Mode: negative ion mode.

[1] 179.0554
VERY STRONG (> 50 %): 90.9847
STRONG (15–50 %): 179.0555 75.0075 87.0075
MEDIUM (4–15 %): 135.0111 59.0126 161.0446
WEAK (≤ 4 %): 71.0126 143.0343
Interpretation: The ion is C6H11O6-. Much of the strong signal is not assigned to this ion. The spectrum may be mixed. tR 7.9 min. Energy setting: 30.

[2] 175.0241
VERY STRONG (> 50 %): 133.0497 115.0026 [C4H3O4- loss of C2H4O2] 59.0125 [C2H3O2- loss of C4H4O4]
STRONG (15–50 %): 115.0389 87.0076 [C3H3O3- loss of C3H4O3] 71.0126 [C3H3O2- loss of C3H4O4] 175.0241 [C6H7O6- precursor]
MEDIUM (4–15 %): 85.0283 [C4H5O2- loss of C2H2O4] 115.0225 71.0490
WEAK (≤ 4 %): 114.0185 146.9603
Interpretation: The ion is C6H7O6-. Confidence 0.97. The spectrum may be mixed. tR 7.9 min. Energy setting: 30.

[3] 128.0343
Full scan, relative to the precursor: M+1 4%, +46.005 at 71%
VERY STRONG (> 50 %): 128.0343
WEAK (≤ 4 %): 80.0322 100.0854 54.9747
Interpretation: Ion formula probably C5H6NO3-. This scan alone may not settle the call. tR 7.9 min. Energy setting: 30.

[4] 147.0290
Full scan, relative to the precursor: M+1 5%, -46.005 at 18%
VERY STRONG (> 50 %): 61.9870 59.0126 [C2H3O2- loss of C3H4O3] 87.0074 [C3H3O3- loss of C2H4O2]
STRONG (15–50 %): 147.0290 [C5H7O5- precursor] 75.0072 [C2H3O3- loss of C3H4O2] 85.0284 [C4H5O2- loss of CH2O3] 57.0333 [C3H5O- loss of C2H2O4]
MEDIUM (4–15 %): 102.9477 95.1286 111.0081 [C5H3O3- loss of 2 H2O] 53.9569
Interpretation: The ion is C5H7O5-. Confidence 0.92. tR 7.9 min. Energy setting: 30.

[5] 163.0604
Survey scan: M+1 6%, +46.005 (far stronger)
VERY STRONG (> 50 %): 163.0605 [C6H11O5- precursor] 119.0339 [C4H7O4- loss of C2H4O]
STRONG (15–50 %): 103.0027 [C3H3O4- loss of C3H8O] 101.0233 [C4H5O3- loss of C2H6O2] 59.0125 [C2H3O2- loss of C4H8O3]
MEDIUM (4–15 %): 87.0440 [C4H7O2- loss of C2H4O3] 61.9871 71.0126 [C3H3O2- loss of C3H8O3] 73.0282 [C3H5O2- loss of C3H6O3] 99.0075 [C4H3O3- loss of C2H8O2] 72.9918 [C2HO3- loss of C4H10O2]
Interpretation: Ion formula probably C6H11O5-. Confidence 0.83. tR 7.9 min. Energy setting: 30.

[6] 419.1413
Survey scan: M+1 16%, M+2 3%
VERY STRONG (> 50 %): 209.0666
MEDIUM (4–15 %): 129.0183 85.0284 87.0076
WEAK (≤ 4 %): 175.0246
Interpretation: The ion is C14H27O14-. Another ion of the same compound would help confirm this. tR 7.9 min. Energy setting: 30.

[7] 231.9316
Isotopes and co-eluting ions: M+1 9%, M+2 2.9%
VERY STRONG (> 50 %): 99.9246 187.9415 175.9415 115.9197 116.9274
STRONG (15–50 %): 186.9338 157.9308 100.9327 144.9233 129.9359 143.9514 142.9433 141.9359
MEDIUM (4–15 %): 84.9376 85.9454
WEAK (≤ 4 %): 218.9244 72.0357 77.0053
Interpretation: Reads as inorganic or metal-containing ion. Confidence 0.80. tR 7.9 min. Energy setting: 30.

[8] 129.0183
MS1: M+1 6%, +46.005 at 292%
VERY STRONG (> 50 %): 57.0333 [C3H5O- loss of C2O3] 67.0177 [C4H3O- loss of CH2O3] 71.0754 102.0711
STRONG (15–50 %): 96.9939
Interpretation: The ion is C5H5O4-. This scan alone may not settle the call. Confidence 0.98. tR 7.9 min. Energy setting: 30.

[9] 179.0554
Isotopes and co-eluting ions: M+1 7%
VERY STRONG (> 50 %): 90.9848 179.0555 [C6H11O6- precursor] 75.0075 [C2H3O3- loss of C4H8O3]
STRONG (15–50 %): 87.0076 [C3H3O3- loss of C3H8O3] 143.0341 [C6H7O4- loss of 2 H2O]
MEDIUM (4–15 %): 59.0126 [C2H3O2- loss of C4H8O4] 161.0447 [C6H9O5- loss of H2O] 99.0076 [C4H3O3- loss of C2H8O3] 135.0111 71.0126 [C3H3O2- loss of C3H8O4] 73.0282 [C3H5O2- loss of C3H6O4] 81.0334 [C5H5O- loss of CH6O5] 72.9918 [C2HO3- loss of C4H10O3] 89.0232 [C3H5O3- loss of C3H6O3]
WEAK (≤ 4 %): 99.0442
Interpretation: C6H11O6-; most likely C6H12O6 as [M-H]-. No structure assigned. Confidence 0.80. tR 7.9 min. Energy setting: 30.
Structure candidates for C6H12O6 [M-H]-, most likely first: 2,3,4,5-tetrahydroxyhexanoic acid, CC(O)C(O)C(O)C(O)C(=O)O (35%); myo-Inositol, OC1C(O)C(O)C(O)C(O)C1O (12%); 6-methyloxane-2,3,3,4,5-pentol, CC1OC(O)C(O)(O)C(O)C1O (4%); something else (49%)

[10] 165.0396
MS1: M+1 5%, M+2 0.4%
VERY STRONG (> 50 %): 75.0075 [C2H3O3- loss of C3H6O3] 165.0397 [C5H9O6- precursor]
STRONG (15–50 %): 129.0183 [C5H5O4- loss of 2 H2O]
MEDIUM (4–15 %): 55.0176 [C3H3O- loss of C2H6O5] 147.0290 [C5H7O5- loss of H2O]
Interpretation: Likely Xylonic acid, O=C(O)C(O)C(O)C(O)CO (C5H10O6, [M-H]-). Class: Organooxygen compounds. Confidence 0.77. tR 8.0 min. Energy setting: 30.
Structure candidates for C5H10O6 [M-H]-, most likely first: Xylonic acid, O=C(O)C(O)C(O)C(O)CO (77%); something else (23%)

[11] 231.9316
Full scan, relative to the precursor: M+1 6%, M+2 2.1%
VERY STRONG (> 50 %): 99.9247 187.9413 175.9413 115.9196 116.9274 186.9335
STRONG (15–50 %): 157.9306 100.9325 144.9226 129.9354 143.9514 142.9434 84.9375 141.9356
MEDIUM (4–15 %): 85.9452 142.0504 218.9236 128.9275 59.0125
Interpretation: Reads as inorganic or metal-containing ion. Confidence 0.80. tR 8.0 min. Energy setting: 30.

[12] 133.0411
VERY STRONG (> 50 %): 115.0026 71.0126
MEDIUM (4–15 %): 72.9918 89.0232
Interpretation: Not annotated. The spectrum may be mixed. tR 8.0 min. Energy setting: 30.

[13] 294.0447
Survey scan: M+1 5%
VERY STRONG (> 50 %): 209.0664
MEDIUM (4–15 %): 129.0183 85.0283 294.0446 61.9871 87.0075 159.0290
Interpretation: Formula candidates: C13H12NO5S- (100% of fragment height). Top candidate: [M-H]- of C13H13NO5S. Assuming C13H12NO5S-: peaks explained: 159.0290 C6H7O5-, 129.0183 C5H5O4-, 87.0075 C3H3O3-, 85.0283 C4H5O2-. tR 8.0 min. Energy setting: 30.

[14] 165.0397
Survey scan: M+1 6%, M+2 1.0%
VERY STRONG (> 50 %): 75.0075 [C2H3O3- loss of C3H6O3] 165.0397 [C5H9O6- precursor]
STRONG (15–50 %): 129.0183 [C5H5O4- loss of 2 H2O]
MEDIUM (4–15 %): 55.0176 [C3H3O- loss of C2H6O5] 147.0290 [C5H7O5- loss of H2O]
Interpretation: Likely Xylonic acid, O=C(O)C(O)C(O)C(O)CO (C5H10O6, [M-H]-). Class: Organooxygen compounds. Confidence 0.77. tR 8.0 min. Energy setting: 30.
Structure candidates for C5H10O6 [M-H]-, most likely first: Xylonic acid, O=C(O)C(O)C(O)C(O)CO (77%); something else (23%)

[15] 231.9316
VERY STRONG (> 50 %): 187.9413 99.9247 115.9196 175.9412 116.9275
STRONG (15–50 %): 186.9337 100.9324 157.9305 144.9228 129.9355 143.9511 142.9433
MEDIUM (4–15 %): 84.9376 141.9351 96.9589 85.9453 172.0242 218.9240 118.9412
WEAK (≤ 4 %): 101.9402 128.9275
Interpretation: Reads as inorganic or metal-containing ion. Confidence 0.80. tR 8.1 min. Energy setting: 30.

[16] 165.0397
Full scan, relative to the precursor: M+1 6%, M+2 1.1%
VERY STRONG (> 50 %): 75.0075 [C2H3O3- loss of C3H6O3] 165.0397 [C5H9O6- precursor]
STRONG (15–50 %): 129.0183 [C5H5O4- loss of 2 H2O]
MEDIUM (4–15 %): 147.0290 [C5H7O5- loss of H2O] 55.0176 [C3H3O- loss of C2H6O5]
Interpretation: Likely Xylonic acid, O=C(O)C(O)C(O)C(O)CO (C5H10O6, [M-H]-). Class: Organooxygen compounds. Confidence 0.77. tR 8.1 min. Energy setting: 30.
Structure candidates for C5H10O6 [M-H]-, most likely first: Xylonic acid, O=C(O)C(O)C(O)C(O)CO (77%); something else (23%)

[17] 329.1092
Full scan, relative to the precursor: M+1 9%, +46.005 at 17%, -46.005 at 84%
VERY STRONG (> 50 %): 283.1037
STRONG (15–50 %): 101.0235 [C4H5O3-] 59.0125 [C2H3O2-] 89.0231 [C3H5O3-] 71.0127 [C3H3O2-]
MEDIUM (4–15 %): 121.0493 [C4H9O4-] 179.0556 [C6H11O6- loss of C5H10O5] 161.0444 [C6H9O5- loss of C5H12O6] 113.0233 [C5H5O3-] 154.9977 119.0340 [C4H7O4-] 85.0286 [C4H5O2-]
Interpretation: The ion is C11H21O11-. Confidence 1.00. tR 8.1 min. Energy setting: 30.

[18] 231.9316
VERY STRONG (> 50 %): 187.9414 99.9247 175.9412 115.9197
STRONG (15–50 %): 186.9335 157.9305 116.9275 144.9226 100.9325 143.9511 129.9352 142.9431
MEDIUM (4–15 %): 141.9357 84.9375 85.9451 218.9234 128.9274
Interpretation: Reads as inorganic or metal-containing ion. Confidence 0.80. tR 8.1 min. Energy setting: 30.

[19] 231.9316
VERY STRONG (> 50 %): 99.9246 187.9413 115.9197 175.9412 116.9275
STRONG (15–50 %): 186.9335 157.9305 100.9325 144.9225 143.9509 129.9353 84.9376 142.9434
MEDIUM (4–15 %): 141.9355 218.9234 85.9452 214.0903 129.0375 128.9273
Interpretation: Reads as inorganic or metal-containing ion. Confidence 0.80. tR 8.2 min. Energy setting: 30.

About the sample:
Species: Arabidopsis thaliana
Instrument: Thermo Q Exactive HF hybrid Orbitrap
Run details: material: plant tissue; method: HILIC amide, negative mode
Data set: Arabidopsis Nit1 knockout metabolomics
